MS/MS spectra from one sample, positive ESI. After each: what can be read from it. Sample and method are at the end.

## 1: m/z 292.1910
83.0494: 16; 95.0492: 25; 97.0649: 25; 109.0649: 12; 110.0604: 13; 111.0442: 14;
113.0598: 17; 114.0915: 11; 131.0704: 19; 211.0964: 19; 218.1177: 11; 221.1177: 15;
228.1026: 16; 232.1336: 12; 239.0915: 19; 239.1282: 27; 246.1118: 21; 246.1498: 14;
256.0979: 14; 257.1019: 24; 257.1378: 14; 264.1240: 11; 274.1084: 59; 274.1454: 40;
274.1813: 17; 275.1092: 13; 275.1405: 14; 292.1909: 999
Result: Tentative composition C17H26NO3+. A better scan would help confirm this. tR 191 s.

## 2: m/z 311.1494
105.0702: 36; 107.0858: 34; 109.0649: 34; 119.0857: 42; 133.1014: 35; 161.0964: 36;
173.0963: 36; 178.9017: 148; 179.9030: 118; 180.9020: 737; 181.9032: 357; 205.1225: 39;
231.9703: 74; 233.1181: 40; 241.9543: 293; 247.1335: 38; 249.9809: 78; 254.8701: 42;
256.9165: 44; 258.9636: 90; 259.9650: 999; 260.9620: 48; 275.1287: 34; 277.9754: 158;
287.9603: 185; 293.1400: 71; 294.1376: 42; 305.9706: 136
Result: The ion is C16H23O6+. A better scan would help confirm this. Some main peaks are unassigned, so the spectrum may be mixed. tR 33 s.

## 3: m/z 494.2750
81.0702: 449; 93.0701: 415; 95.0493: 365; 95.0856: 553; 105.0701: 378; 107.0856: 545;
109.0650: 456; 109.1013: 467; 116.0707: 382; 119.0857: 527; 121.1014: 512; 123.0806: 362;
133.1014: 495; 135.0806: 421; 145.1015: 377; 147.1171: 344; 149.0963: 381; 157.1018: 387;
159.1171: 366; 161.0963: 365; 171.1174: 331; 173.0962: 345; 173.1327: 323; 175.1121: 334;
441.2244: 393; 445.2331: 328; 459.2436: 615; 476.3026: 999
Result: The ion is C26H40NO8+. tR 538 s.
Peak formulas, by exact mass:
81.0702: C6H9+
93.0701: C7H9+
95.0493: C6H7O+
95.0856: C7H11+
105.0701: C8H9+
107.0856: C8H11+
109.0650: C7H9O+
109.1013: C8H13+
119.0857: C9H11+
121.1014: C9H13+
123.0806: C8H11O+
133.1014: C10H13+
135.0806: C9H11O+
145.1015: C11H13+
147.1171: C11H15+
149.0963: C10H13O+
157.1018: C12H13+
159.1171: C12H15+
161.0963: C11H13O+
171.1174: C13H15+
173.0962: C12H13O+
173.1327: C13H17+
175.1121: C12H15O+

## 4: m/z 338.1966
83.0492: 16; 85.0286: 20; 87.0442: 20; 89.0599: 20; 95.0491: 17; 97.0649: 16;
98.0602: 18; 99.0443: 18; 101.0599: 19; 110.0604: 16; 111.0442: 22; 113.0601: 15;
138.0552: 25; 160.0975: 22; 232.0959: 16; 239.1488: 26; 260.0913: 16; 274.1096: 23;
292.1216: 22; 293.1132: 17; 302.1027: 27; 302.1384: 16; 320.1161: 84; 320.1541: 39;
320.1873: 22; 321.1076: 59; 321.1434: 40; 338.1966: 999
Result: Tentative composition C18H28NO5+. This ion alone may not settle the call. tR 121 s.

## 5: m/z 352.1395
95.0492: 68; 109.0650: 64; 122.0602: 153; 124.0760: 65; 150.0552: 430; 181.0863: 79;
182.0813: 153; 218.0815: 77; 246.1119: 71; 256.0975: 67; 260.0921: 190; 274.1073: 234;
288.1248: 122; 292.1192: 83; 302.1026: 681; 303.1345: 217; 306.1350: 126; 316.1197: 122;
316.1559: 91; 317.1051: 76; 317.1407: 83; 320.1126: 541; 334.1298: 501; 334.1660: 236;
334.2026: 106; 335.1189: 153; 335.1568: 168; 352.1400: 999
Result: Likely formula C17H21NO7 ([M+H]+, ion C17H22NO7+). tR 217 s.
Peak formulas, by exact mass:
95.0492: C6H7O+
109.0650: C7H9O+
122.0602: C7H8NO+
124.0760: C7H10NO+
150.0552: C8H8NO2+
181.0863: C10H13O3+
182.0813: C9H12NO3+
218.0815: C12H12NO3+
246.1119: C14H16NO3+
256.0975: C15H14NO3+ loss of C2H8O4
260.0921: C14H14NO4+ loss of C3H8O3
274.1073: C15H16NO4+ loss of C2H6O3
292.1192: C15H18NO5+ loss of C2H4O2
302.1026: C16H16NO5+ loss of CH6O2
306.1350: C16H20NO5+ loss of CH2O2
320.1126: C16H18NO6+ loss of CH4O
334.1298: C17H20NO6+ loss of H2O
352.1400: C17H22NO7+ (precursor)

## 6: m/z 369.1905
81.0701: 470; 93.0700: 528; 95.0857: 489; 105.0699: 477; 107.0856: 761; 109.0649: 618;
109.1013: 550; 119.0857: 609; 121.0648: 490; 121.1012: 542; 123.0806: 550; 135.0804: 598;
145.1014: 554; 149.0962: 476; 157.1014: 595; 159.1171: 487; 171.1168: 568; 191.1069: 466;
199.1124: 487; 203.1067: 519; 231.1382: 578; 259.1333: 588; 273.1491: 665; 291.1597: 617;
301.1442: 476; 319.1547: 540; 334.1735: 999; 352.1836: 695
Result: The ion is C19H29O7+. This ion alone may not settle the call. tR 477 s.
Peak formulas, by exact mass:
81.0701: C6H9+
93.0700: C7H9+
95.0857: C7H11+
105.0699: C8H9+
107.0856: C8H11+
109.0649: C7H9O+
109.1013: C8H13+
119.0857: C9H11+
121.0648: C8H9O+
121.1012: C9H13+
123.0806: C8H11O+
135.0804: C9H11O+
145.1014: C11H13+
149.0962: C10H13O+
157.1014: C12H13+
159.1171: C12H15+
171.1168: C13H15+
191.1069: C12H15O2+
199.1124: C14H15O+
203.1067: C13H15O2+
231.1382: C15H19O2+
259.1333: C16H19O3+
273.1491: C17H21O3+ loss of C2H8O4
291.1597: C17H23O4+ loss of C2H6O3
301.1442: C18H21O4+ loss of CH8O3
319.1547: C18H23O5+ loss of CH6O2

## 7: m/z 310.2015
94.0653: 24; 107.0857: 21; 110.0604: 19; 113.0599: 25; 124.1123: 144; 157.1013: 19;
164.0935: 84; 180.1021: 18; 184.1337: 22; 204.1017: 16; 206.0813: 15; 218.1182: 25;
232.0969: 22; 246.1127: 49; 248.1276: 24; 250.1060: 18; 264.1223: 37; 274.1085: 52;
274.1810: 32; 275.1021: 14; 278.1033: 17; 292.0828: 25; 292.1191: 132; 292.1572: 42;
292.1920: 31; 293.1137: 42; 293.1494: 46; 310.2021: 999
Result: Tentative composition C17H28NO4+. tR 187 s.

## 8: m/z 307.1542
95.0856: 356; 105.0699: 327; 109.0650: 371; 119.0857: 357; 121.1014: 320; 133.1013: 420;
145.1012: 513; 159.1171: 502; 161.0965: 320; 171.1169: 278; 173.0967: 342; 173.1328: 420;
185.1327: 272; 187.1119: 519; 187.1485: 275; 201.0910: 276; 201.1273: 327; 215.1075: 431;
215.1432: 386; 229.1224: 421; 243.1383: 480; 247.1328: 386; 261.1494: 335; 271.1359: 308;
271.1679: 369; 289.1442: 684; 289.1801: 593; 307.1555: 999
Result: Likely formula C17H22O5 ([M+H]+, ion C17H23O5+). tR 854 s.
Peak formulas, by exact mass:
95.0856: C7H11+
105.0699: C8H9+
109.0650: C7H9O+
119.0857: C9H11+
121.1014: C9H13+
133.1013: C10H13+
145.1012: C11H13+
159.1171: C12H15+
161.0965: C11H13O+
171.1169: C13H15+
173.0967: C12H13O+
173.1328: C13H17+
185.1327: C14H17+
187.1119: C13H15O+
187.1485: C14H19+
201.0910: C13H13O2+
201.1273: C14H17O+
215.1075: C14H15O2+ loss of C3H8O3
215.1432: C15H19O+ loss of C2H4O4
229.1224: C15H17O2+ loss of C2H6O3
243.1383: C16H19O2+ loss of CH2O2 + H2O
247.1328: C15H19O3+ loss of C2H4O2
261.1494: C16H21O3+ loss of CH2O2
289.1442: C17H21O4+ loss of H2O
307.1555: C17H23O5+ (precursor)

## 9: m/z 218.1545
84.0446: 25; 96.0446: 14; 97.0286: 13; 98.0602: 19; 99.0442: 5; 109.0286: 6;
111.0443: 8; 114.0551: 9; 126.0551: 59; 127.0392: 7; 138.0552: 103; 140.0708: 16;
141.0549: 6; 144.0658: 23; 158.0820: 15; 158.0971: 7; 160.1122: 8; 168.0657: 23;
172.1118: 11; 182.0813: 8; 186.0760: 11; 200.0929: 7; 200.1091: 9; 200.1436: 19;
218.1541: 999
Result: Tentative composition C14H20NO+. This ion alone may not settle the call. tR 45 s.

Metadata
Source given for the study: environmental samples
Mass spectrometer: Q Exactive
Study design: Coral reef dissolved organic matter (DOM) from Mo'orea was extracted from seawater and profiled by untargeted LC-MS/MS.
Setting: coral reef, Mo'orea
Material: seawater DOM (PPL extract)
Method: Q Exactive LC-MS/MS, PPL extract
Dataset: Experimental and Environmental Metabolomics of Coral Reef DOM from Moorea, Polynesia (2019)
